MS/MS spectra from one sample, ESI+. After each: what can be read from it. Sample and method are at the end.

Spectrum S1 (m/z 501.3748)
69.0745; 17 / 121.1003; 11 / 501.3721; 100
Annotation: Ion formula probably C26H54NaO7+. This ion alone may not settle the call. RT = 8.4 min

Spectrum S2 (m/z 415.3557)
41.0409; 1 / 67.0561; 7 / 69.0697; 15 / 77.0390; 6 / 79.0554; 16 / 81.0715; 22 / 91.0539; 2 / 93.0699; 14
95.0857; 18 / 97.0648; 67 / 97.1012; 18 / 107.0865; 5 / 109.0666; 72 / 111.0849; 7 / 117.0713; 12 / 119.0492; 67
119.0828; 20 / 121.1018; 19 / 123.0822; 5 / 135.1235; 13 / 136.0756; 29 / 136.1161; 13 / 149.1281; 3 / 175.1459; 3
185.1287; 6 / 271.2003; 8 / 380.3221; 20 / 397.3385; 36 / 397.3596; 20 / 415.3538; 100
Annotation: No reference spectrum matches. Formula: undetermined. Fragments with one fitting formula: 121.1018 C9H13+, 107.0865 C8H11+, 97.1012 C7H13+, 95.0857 C7H11+, 93.0699 C7H9+, 79.0554 C6H7+, 77.0390 C6H5+, 69.0697 C5H9+. RT = 8.5 min

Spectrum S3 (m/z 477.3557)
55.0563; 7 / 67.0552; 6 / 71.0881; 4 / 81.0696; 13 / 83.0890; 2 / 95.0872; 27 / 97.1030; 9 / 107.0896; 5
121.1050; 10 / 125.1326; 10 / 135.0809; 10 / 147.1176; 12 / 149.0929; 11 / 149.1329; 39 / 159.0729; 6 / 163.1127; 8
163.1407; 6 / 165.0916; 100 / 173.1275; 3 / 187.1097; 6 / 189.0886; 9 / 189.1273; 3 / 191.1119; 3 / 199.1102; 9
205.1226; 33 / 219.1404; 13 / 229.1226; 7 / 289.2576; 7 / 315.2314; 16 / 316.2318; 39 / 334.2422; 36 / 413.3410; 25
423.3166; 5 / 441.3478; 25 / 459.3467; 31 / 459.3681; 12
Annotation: Ion formula probably C29H49O5+. RT = 8.4 min.
Peak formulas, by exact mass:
  459.3467 = C29H47O4+ (loss of H2O)
  413.3410 = C28H45O2+ (loss of CH2O2 + H2O)
  315.2314 = C21H31O2+
  229.1226 = C15H17O2+
  205.1226 = C13H17O2+
  165.0916 = C10H13O2+
  163.1127 = C11H15O+
  149.1329 = C11H17+
  147.1176 = C11H15+
  135.0809 = C9H11O+
  125.1326 = C9H17+
  81.0696 = C6H9+
  67.0552 = C5H7+

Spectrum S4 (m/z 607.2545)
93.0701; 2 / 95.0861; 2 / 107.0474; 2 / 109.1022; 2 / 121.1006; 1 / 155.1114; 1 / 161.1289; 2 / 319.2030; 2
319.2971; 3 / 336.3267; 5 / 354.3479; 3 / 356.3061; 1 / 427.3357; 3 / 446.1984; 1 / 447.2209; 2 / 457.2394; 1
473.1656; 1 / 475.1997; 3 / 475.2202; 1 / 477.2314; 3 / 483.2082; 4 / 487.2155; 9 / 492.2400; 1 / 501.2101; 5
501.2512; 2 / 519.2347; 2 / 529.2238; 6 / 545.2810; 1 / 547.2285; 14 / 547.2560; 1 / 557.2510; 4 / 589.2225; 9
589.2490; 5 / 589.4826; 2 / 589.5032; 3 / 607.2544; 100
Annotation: Ion formula probably C35H35N4O6+. RT = 8.1 min.
Peak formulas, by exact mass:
  607.2544 = precursor
  589.2490 = C35H33N4O5+ (loss of H2O)
  589.2225 = C35H31N3O6+•
  529.2238 = C33H29N4O3+ (loss of C2H6O3)
  483.2082 = C33H27N2O2+
  477.2314 = C30H29N4O2+
  473.1656 = C34H21N2O+
  447.2209 = C29H27N4O+
  446.1984 = C27H28NO5+
  161.1289 = C7H17N2O2+
  121.1006 = C9H13+
  109.1022 = C8H13+
  107.0474 = C5H5N3+•
  95.0861 = C7H11+
  93.0701 = C7H9+

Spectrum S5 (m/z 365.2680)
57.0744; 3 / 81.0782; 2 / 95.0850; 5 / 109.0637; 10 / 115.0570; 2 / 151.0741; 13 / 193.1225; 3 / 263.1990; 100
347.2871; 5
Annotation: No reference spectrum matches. Formula: undetermined. Fragments with one fitting formula: 95.0850 C7H11+. RT = 8.2 min

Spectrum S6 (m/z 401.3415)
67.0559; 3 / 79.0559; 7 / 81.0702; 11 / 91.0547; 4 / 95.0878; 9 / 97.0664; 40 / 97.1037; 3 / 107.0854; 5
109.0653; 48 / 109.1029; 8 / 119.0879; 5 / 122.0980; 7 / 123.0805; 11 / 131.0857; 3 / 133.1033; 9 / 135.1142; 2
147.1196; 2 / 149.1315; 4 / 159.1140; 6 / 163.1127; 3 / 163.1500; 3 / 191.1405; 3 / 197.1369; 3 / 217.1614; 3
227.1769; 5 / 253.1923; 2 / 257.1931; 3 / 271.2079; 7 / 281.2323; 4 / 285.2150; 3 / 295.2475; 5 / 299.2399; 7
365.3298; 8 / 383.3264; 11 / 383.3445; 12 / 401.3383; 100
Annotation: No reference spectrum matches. Formula: undetermined. Fragments with one fitting formula: 163.1127 C11H15O+, 131.0857 C10H11+, 109.0653 C7H9O+, 107.0854 C8H11+, 91.0547 C7H7+, 81.0702 C6H9+. RT = 8.3 min

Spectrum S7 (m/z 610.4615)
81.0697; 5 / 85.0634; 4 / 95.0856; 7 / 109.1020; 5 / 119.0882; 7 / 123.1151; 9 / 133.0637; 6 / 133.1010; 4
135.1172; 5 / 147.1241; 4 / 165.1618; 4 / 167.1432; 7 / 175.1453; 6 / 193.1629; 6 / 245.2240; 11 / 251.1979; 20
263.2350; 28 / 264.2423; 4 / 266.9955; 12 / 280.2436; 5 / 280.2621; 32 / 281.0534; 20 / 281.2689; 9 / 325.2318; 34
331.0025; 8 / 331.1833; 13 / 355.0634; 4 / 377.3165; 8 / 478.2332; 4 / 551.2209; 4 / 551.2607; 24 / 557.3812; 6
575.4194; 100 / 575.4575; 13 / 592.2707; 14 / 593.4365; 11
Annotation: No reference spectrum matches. Formula: undetermined. Mass differences fit NH3 to 593.4365. Fragments with one fitting formula: 135.1172 C10H15+, 109.1020 C8H13+, 95.0856 C7H11+. RT = 8.5 min

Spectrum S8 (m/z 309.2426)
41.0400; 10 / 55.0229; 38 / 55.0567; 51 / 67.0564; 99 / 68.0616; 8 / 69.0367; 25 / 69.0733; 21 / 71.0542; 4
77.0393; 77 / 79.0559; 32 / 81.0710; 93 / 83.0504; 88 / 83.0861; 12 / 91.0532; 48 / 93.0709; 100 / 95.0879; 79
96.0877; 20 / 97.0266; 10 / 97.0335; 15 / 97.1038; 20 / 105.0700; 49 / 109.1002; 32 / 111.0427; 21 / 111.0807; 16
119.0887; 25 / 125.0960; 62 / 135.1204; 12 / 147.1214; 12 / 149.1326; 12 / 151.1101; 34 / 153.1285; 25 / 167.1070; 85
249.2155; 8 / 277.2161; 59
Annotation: Ion formula C19H33O3+; adduct and structure open. RT = 8.3 min

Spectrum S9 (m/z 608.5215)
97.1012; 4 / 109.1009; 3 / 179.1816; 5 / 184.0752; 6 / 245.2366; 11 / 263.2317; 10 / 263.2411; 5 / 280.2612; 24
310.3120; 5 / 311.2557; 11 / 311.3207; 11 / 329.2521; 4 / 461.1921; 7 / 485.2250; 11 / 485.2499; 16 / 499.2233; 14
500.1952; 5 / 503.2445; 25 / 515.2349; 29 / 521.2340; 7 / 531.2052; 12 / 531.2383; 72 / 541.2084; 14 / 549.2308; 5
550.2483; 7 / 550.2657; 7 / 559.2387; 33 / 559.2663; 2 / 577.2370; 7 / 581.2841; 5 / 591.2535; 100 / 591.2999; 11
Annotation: Ion formula probably C37H70NO5+. A better scan would help confirm this. Some main peaks are unassigned, so the spectrum may be mixed. RT = 8.3 min

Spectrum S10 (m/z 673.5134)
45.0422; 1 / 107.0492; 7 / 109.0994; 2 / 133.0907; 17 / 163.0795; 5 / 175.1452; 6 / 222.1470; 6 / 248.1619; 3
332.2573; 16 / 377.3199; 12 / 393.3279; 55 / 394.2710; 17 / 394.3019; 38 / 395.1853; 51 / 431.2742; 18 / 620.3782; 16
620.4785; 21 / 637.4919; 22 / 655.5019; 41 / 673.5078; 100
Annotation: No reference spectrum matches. Formula: undetermined. Mass differences fit H2O to 655.5019, 2 H2O to 637.4919. RT = 8.4 min

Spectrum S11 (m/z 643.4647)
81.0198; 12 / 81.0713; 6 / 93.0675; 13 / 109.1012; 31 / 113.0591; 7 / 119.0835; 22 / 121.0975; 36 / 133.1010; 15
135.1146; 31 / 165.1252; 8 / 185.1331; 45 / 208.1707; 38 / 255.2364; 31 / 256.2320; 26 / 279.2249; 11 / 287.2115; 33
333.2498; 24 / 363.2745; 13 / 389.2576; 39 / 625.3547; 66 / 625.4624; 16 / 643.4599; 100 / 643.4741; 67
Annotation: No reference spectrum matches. Formula: undetermined. Fragments with one fitting formula: 133.1010 C10H13+, 109.1012 C8H13+. RT = 8.2 min

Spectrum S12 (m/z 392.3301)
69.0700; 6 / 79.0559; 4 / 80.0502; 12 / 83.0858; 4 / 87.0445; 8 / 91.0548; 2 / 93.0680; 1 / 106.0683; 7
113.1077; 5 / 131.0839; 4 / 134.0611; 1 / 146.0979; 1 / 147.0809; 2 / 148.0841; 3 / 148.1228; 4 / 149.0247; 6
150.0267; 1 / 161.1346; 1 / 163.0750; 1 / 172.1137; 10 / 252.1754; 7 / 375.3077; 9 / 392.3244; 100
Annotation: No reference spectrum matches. Formula: undetermined. Fragments with one fitting formula: 113.1077 C6H13N2+, 91.0548 C7H7+, 87.0445 C4H7O2+, 83.0858 C6H11+, 80.0502 C5H6N+, 69.0700 C5H9+. Possible markers: 91.0548 (benzyl or tropylium). RT = 8.3 min

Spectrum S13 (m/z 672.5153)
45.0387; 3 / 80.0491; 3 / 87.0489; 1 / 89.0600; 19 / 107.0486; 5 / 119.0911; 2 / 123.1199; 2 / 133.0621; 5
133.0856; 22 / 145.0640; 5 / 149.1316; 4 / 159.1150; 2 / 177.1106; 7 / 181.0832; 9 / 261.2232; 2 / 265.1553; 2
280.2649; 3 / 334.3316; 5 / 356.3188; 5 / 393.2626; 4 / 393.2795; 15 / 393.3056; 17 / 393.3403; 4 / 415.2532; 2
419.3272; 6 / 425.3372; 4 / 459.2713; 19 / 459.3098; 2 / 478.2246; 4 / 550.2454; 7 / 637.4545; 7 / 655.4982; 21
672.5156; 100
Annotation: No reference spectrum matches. Formula: undetermined. Fragments with one fitting formula: 89.0600 C4H9O2+, 80.0491 C5H6N+. Possible markers: 89.0600 (polyethylene glycol unit). RT = 8.5 min

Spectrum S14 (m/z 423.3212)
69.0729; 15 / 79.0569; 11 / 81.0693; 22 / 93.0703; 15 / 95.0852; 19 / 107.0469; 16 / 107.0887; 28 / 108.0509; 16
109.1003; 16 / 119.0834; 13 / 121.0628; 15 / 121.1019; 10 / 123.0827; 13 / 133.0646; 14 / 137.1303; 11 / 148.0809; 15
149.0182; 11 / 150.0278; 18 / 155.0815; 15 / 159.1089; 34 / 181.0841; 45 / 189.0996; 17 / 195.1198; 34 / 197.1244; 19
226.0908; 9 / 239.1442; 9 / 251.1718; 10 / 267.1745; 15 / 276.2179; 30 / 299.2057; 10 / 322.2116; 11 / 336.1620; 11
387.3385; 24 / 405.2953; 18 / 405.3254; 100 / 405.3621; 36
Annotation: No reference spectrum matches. Formula: undetermined. Fragments with one fitting formula: 121.1019 C9H13+, 95.0852 C7H11+, 93.0703 C7H9+, 81.0693 C6H9+. RT = 8.2 min

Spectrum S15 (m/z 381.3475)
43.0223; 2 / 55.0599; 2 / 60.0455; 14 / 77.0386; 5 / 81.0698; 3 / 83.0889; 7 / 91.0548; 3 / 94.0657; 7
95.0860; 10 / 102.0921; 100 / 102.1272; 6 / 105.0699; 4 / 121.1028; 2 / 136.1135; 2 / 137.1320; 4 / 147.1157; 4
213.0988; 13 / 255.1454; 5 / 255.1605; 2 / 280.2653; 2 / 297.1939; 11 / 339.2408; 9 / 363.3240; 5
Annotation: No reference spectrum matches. Ranked ion formulas (unconfirmed): C23H45N2O2+ (score 0.45, explains 60%). Fragments with one fitting formula: 102.1272 C6H16N+, 102.0921 C5H12NO+, 95.0860 C7H11+, 94.0657 C6H8N+, 60.0455 C2H6NO+. RT = 8.4 min

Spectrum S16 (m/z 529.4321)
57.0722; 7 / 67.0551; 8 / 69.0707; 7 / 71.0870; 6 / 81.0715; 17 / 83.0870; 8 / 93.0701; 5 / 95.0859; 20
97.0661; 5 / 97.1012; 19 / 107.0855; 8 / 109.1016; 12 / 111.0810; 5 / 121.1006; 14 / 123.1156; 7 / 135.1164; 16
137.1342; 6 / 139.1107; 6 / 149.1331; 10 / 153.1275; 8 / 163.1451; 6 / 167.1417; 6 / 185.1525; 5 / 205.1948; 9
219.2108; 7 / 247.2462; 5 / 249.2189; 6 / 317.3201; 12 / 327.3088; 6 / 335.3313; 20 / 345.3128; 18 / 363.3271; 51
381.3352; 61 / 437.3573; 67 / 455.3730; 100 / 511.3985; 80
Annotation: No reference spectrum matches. Formula: undetermined. Fragments with one fitting formula: 149.1331 C11H17+, 135.1164 C10H15+, 111.0810 C7H11O+, 109.1016 C8H13+, 107.0855 C8H11+, 97.1012 C7H13+, 95.0859 C7H11+, 69.0707 C5H9+, 67.0551 C5H7+. RT = 8.5 min

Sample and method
Source given for the study: unidentified soil organisms
Acquired on: TripleTOF 5600
Material: soil
Method: positive mode, TripleTOF 5600
Project: Nitrogen deposition soil samples
Tags: untargeted soil metabolomics
